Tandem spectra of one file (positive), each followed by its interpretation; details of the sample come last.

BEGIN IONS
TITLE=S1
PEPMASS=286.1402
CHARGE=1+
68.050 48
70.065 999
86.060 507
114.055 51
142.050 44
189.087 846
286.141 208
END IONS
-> Likely O=C(O)CNC(=O)C1CC(O)CN1C(=O)C1CCCN1 or a close isomer (C12H19N3O5, [M+H]+). Likely class: Carboxylic acids and derivatives. RT = 2.1 min.
Fragment ions: 68.050 C4H6N+ | 70.065 C4H8N+ | 86.060 C4H8NO+ | 114.055 C5H8NO2+ | 142.050 C6H8NO3+ | 189.087 C7H13N2O4+ (C5H7NO lost) | 286.141 C12H20N3O5+ precursor
Ranked candidates for C12H19N3O5 [M+H]+: 0.71 O=C(O)CNC(=O)C1CC(O)CN1C(=O)C1CCCN1 | 0.29 other

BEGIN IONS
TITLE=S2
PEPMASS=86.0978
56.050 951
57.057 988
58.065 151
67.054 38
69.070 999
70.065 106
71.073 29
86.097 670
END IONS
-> Ion C5H12N+, likely [M+H]+ of C5H11N; structure open. RT = 3.7 min.
Fragment ions: 56.050 C3H6N+ (C2H6 lost) | 58.065 C3H8N+ (C2H4 lost) | 69.070 C5H9+ (NH3 lost) | 70.065 C4H8N+ (CH4 lost) | 86.097 C5H12N+ precursor
Ranked candidates for C5H11N [M+H]+: 0.23 Piperidine, C1CCNCC1 | 0.06 Cyclopentylamine, NC1CCCC1 | 0.03 3-methylbut-1-en-1-amine, CC(C)C=CN | 0.03 N-methylbutan-1-imine, CCCC=NC | 0.65 other

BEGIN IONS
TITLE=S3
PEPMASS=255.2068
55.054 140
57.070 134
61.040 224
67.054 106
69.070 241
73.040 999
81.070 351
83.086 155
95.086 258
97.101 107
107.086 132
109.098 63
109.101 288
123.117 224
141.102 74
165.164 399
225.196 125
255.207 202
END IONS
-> Ion formula probably C14H27N2O2+. RT = 28.7 min.
Fragment ions: 55.054 C4H7+ | 57.070 C4H9+ | 67.054 C5H7+ | 69.070 C5H9+ | 73.040 C2H5N2O+ | 81.070 C6H9+ | 83.086 C6H11+ | 95.086 C7H11+ | 97.101 C7H13+ | 107.086 C8H11+ | 109.101 C8H13+ | 123.117 C9H15+ | 141.102 C7H13N2O+ | 165.164 C12H21+ (C2H6N2O2 lost) | 225.196 C13H25N2O+ (CH2O lost) | 255.207 C14H27N2O2+ precursor

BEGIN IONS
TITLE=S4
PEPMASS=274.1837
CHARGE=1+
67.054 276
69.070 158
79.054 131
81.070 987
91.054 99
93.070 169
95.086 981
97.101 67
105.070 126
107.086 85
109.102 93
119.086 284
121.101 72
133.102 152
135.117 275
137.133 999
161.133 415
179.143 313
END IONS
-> Ion formula probably C14H28NO2S+. RT = 28.6 min.
Fragment ions: 67.054 C5H7+ | 69.070 C5H9+ | 79.054 C6H7+ | 81.070 C6H9+ | 91.054 C7H7+ | 93.070 C7H9+ | 95.086 C7H11+ | 97.101 C7H13+ | 105.070 C8H9+ | 107.086 C8H11+ | 109.102 C8H13+ | 119.086 C9H11+ | 121.101 C9H13+ | 133.102 C10H13+ | 135.117 C10H15+ | 137.133 C10H17+ | 161.133 C12H17+ | 179.143 C12H19O+ (C2H9NOS lost)

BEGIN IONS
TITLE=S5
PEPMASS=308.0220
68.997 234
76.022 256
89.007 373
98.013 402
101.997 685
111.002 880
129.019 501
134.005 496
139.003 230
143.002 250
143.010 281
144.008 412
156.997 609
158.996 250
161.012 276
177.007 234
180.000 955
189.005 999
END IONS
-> Likely calcium adduct ion: CaC9H15NO6Cl+. RT = 2.6 min

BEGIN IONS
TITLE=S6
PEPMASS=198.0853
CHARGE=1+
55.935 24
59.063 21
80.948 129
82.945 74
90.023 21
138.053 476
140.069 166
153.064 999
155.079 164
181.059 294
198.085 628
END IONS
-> Likely Citrulline, NC(=O)NCCCC(N)C(=O)O (C6H13N3O3, [M+Na]+). Likely class: Carboxylic acids and derivatives. RT = 1.5 min.
Fragment ions: 138.053 C5H9NNaO2+ (CH4N2O lost) | 140.069 C5H11NNaO2+ (CH2N2O lost) | 153.064 C5H10N2NaO2+ (CH3NO lost) | 155.079 C5H12N2NaO2+ (HNCO lost) | 181.059 C6H10N2NaO3+ (NH3 lost) | 198.085 C6H13N3NaO3+ precursor
Ranked candidates for C6H13N3O3 [M+Na]+: 0.87 Citrulline, NC(=O)NCCCC(N)C(=O)O | 0.13 other

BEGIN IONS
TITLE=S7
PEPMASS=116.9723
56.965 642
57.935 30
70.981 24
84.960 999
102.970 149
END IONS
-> Likely inorganic or metal-containing ion. RT = 25.4 min

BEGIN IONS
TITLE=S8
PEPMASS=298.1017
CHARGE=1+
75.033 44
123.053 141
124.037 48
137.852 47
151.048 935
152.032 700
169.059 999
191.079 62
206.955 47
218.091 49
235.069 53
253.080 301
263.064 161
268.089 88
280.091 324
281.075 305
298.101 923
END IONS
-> Likely gamma-Glutamylglutamine, NC(=O)CCC(NC(=O)CCC(N)C(=O)O)C(=O)O (C10H17N3O6, [M+Na]+). Likely class: Carboxylic acids and derivatives. RT = 1.6 min.
Fragment ions: 123.053 C4H8N2NaO+ | 124.037 C4H7NNaO2+ | 151.048 C5H8N2NaO2+ | 152.032 C5H7NNaO3+ | 169.059 C5H10N2NaO3+ | 191.079 C8H12N2NaO2+ | 218.091 C9H13N3NaO2+ (CH4O4 lost) | 235.069 C9H12N2NaO4+ (CH5NO2 lost) | 253.080 C9H14N2NaO5+ (CH3NO lost) | 280.091 C10H15N3NaO5+ (H2O lost) | 281.075 C10H14N2NaO6+ (NH3 lost) | 298.101 C10H17N3NaO6+ precursor
Ranked candidates for C10H17N3O6 [M+Na]+: 0.85 gamma-Glutamylglutamine, NC(=O)CCC(NC(=O)CCC(N)C(=O)O)C(=O)O | 0.15 other

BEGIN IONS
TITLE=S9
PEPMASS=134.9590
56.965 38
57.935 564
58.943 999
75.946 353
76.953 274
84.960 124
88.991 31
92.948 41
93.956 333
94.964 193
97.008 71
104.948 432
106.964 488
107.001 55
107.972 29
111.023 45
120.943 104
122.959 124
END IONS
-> Likely inorganic or metal-containing ion. RT = 27.0 min

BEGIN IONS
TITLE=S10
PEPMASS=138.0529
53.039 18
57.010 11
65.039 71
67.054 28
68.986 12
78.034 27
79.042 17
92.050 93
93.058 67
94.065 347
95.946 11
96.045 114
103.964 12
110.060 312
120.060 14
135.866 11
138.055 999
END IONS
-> No confident formula. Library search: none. RT = 1.7 min

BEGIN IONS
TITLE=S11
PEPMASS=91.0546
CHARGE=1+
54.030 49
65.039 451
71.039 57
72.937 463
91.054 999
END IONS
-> Ion formula probably C7H7+. Possibly formed in the source. RT = 3.3 min

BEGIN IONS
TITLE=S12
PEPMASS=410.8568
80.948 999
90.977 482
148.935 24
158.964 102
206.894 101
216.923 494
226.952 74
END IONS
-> Likely inorganic or metal-containing ion. RT = 1.4 min

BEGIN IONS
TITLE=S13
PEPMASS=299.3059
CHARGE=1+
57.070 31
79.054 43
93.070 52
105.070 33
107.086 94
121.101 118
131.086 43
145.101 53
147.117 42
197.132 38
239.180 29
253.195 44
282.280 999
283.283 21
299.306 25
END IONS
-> [M+H]+ of C18H38N2O; a weak lead is N-(2-aminoethyl)hexadecanamide, CCCCCCCCCCCCCCCC(=O)NCCN or something close to it. RT = 29.5 min.
Fragment ions: 79.054 C6H7+ | 93.070 C7H9+ | 107.086 C8H11+ | 121.101 C9H13+ | 147.117 C11H15+ | 282.280 C18H36NO+ (NH3 lost) | 299.306 C18H39N2O+ precursor
Ranked candidates for C18H38N2O [M+H]+: 0.54 N-(2-aminoethyl)hexadecanamide, CCCCCCCCCCCCCCCC(=O)NCCN | 0.46 other

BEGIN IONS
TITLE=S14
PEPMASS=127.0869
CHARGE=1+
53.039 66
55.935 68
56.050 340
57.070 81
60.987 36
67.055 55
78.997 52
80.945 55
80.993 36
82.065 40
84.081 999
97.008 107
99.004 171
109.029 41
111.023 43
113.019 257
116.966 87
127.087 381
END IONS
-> Ion C6H11N2O+, likely [M+H]+ of C6H10N2O; structure open. RT = 12.8 min.
Fragment ions: 53.039 C4H5+ (C2H6N2O lost) | 56.050 C3H6N+ (C3H5NO lost) | 57.070 C4H9+ (C2H2N2O lost) | 67.055 C5H7+ (CH4N2O lost) | 82.065 C5H8N+ (CH3NO lost) | 84.081 C5H10N+ (HNCO lost) | 127.087 C6H11N2O+ precursor
Ranked candidates for C6H10N2O [M+H]+: 0.14 C=CC1NC(=O)NC1C (in silico) | 0.11 4-ethyl-5,6-dihydro-1H-pyrimidin-2-one, CCC1=NC(=O)NCC1 | 0.06 5-ethyl-3,4-dihydro-1H-pyrimidin-2-one, CCC1=CNC(=O)NC1 | 0.04 5,6-dimethyl-3,4-dihydro-1H-pyrimidin-2-one, CC1=C(C)NC(=O)NC1 | 0.03 3,3a,4,5,6,6a-hexahydro-1H-cyclopenta[d]imidazol-2-one, O=C1NC2CCCC2N1 | 0.62 other

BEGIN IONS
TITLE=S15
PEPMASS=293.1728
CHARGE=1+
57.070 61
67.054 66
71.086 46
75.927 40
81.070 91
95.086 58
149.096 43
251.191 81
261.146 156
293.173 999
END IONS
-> Ion formula probably C15H26NaO4+. RT = 29.8 min.
Fragment ions: 57.070 C4H9+ | 67.054 C5H7+ | 71.086 C5H11+ | 81.070 C6H9+ | 95.086 C7H11+ | 149.096 C10H13O+ | 261.146 C14H22NaO3+ (CH4O lost) | 293.173 C15H26NaO4+ precursor

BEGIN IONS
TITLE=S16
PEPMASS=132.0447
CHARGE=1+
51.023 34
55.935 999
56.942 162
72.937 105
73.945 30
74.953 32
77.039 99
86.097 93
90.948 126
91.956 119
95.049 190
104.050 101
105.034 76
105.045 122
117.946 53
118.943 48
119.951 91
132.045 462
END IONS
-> Ion formula probably C8H6NO+. Some main peaks are unassigned, so the spectrum may be mixed. RT = 10.5 min

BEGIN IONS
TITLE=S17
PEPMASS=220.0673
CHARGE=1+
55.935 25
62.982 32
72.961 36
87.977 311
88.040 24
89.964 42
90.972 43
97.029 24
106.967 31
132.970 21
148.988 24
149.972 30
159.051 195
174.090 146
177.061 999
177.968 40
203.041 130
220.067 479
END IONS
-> Neutral losses: NH3 to 203.041, HNCO to 177.061. No confident formula. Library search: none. RT = 1.5 min

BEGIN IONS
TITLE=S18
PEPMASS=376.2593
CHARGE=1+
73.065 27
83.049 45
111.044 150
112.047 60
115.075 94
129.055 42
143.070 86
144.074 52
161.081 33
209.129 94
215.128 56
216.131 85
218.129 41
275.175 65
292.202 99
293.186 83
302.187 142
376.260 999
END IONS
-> Tentatively CC(C)(C)C(=O)Nc1cc(NC(=O)C(C)(C)C)cc(NC(=O)C(C)(C)C)c1 (C21H33N3O3, [M+H]+). Likely class: Benzene and substituted derivatives. A better scan would help confirm this. RT = 29.1 min.
Fragment ions: 73.065 C4H9O+ | 83.049 C5H7O+ | 111.044 C6H7O2+ | 115.075 C6H11O2+ | 129.055 C6H9O3+ | 143.070 C7H11O3+ | 209.129 C11H17N2O2+ | 218.129 C12H16N3O+ | 275.175 C16H23N2O2+ | 292.202 C16H26N3O2+ (C5H8O lost) | 293.186 C16H25N2O3+ (C5H9N lost) | 302.187 C17H24N3O2+ (C4H10O lost) | 376.260 C21H34N3O3+ precursor
Ranked candidates for C21H33N3O3 [M+H]+: 0.65 CC(C)(C)C(=O)Nc1cc(NC(=O)C(C)(C)C)cc(NC(=O)C(C)(C)C)c1 | 0.35 other

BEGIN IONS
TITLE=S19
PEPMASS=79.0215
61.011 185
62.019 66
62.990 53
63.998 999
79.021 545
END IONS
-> C2H6OS, seen as [M+H]+; assigned to Dimethyl sulfoxide, C[S+](C)[O-]. RT = 6.0 min.
Fragment ions: 61.011 C2H5S+ (H2O lost) | 62.990 CH3OS+ (CH4 lost) | 79.021 C2H7OS+ precursor
Ranked candidates for C2H6OS [M+H]+: 0.90 Dimethyl sulfoxide, C[S+](C)[O-] | 0.10 other

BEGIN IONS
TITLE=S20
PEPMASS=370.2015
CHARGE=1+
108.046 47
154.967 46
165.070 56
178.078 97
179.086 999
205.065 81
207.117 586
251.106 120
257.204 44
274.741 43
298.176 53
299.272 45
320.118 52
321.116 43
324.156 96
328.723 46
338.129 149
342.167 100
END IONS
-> Formula candidates: C22H28NO4+ (score 0.76, explains 42%). If C22H28NO4+: peaks explained: 251.106 C17H15O2+, 207.117 C16H15+, 179.086 C14H11+, 165.070 C13H9+. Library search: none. RT = 30.0 min

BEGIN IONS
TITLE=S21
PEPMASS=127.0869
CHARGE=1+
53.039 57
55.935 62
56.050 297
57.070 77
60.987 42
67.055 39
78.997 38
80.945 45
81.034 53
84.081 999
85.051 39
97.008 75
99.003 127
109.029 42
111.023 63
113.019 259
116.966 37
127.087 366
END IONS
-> Ion C6H11N2O+, likely [M+H]+ of C6H10N2O; structure open. RT = 12.2 min.
Fragment ions: 53.039 C4H5+ (C2H6N2O lost) | 56.050 C3H6N+ (C3H5NO lost) | 57.070 C4H9+ (C2H2N2O lost) | 81.034 C5H5O+ (CH6N2 lost) | 84.081 C5H10N+ (HNCO lost) | 127.087 C6H11N2O+ precursor
Ranked candidates for C6H10N2O [M+H]+: 0.14 C=CC1NC(=O)NC1C (in silico) | 0.11 4-ethyl-5,6-dihydro-1H-pyrimidin-2-one, CCC1=NC(=O)NCC1 | 0.06 5-ethyl-3,4-dihydro-1H-pyrimidin-2-one, CCC1=CNC(=O)NC1 | 0.04 5,6-dimethyl-3,4-dihydro-1H-pyrimidin-2-one, CC1=C(C)NC(=O)NC1 | 0.03 3,3a,4,5,6,6a-hexahydro-1H-cyclopenta[d]imidazol-2-one, O=C1NC2CCCC2N1 | 0.62 other

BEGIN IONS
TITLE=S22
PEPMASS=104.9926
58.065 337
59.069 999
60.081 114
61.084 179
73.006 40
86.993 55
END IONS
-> No confident formula. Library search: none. RT = 1.5 min

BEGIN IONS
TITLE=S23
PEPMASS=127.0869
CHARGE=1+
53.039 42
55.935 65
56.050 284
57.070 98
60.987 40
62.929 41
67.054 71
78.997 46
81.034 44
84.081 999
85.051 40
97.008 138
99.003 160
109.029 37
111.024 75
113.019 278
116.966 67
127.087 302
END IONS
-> Ion C6H11N2O+, likely [M+H]+ of C6H10N2O; structure open. RT = 15.3 min.
Fragment ions: 53.039 C4H5+ (C2H6N2O lost) | 56.050 C3H6N+ (C3H5NO lost) | 57.070 C4H9+ (C2H2N2O lost) | 67.054 C5H7+ (CH4N2O lost) | 81.034 C5H5O+ (CH6N2 lost) | 84.081 C5H10N+ (HNCO lost) | 127.087 C6H11N2O+ precursor
Ranked candidates for C6H10N2O [M+H]+: 0.14 C=CC1NC(=O)NC1C (in silico) | 0.11 4-ethyl-5,6-dihydro-1H-pyrimidin-2-one, CCC1=NC(=O)NCC1 | 0.06 5-ethyl-3,4-dihydro-1H-pyrimidin-2-one, CCC1=CNC(=O)NC1 | 0.04 5,6-dimethyl-3,4-dihydro-1H-pyrimidin-2-one, CC1=C(C)NC(=O)NC1 | 0.03 3,3a,4,5,6,6a-hexahydro-1H-cyclopenta[d]imidazol-2-one, O=C1NC2CCCC2N1 | 0.62 other

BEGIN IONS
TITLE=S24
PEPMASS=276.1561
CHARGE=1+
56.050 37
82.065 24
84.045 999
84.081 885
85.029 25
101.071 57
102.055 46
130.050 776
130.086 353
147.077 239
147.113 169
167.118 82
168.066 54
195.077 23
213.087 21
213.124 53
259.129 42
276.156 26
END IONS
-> Ion formula probably C11H22N3O5+. Likely class: Carboxylic acids and derivatives. RT = 1.6 min.
Fragment ions: 84.045 C4H6NO+ | 84.081 C5H10N+ | 101.071 C4H9N2O+ | 102.055 C4H8NO2+ | 130.050 C5H8NO3+ | 130.086 C6H12NO2+ | 147.077 C5H11N2O3+ | 147.113 C6H15N2O2+ | 167.118 C9H15N2O+ | 168.066 C8H10NO3+ | 213.124 C10H17N2O3+ (CH5NO2 lost) | 259.129 C11H19N2O5+ (NH3 lost) | 276.156 C11H22N3O5+ precursor

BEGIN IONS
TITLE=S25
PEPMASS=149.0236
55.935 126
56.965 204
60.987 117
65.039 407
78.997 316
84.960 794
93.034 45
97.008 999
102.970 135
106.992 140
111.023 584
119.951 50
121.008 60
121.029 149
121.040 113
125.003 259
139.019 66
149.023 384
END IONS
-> Ion formula probably C8H5O3+. Some main peaks are unassigned, so the spectrum may be mixed. RT = 7.5 min

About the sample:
Organism or sample type: Mus musculus
Acquired on: Orbitrap ID-X
Preparation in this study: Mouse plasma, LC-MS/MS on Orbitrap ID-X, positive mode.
Method: positive mode, Orbitrap ID-X
Time: 1 h
Treatment: Bothrops atrox venom
Material: plasma
Dataset: Snake Metabolomics bothrops Daboia
Repository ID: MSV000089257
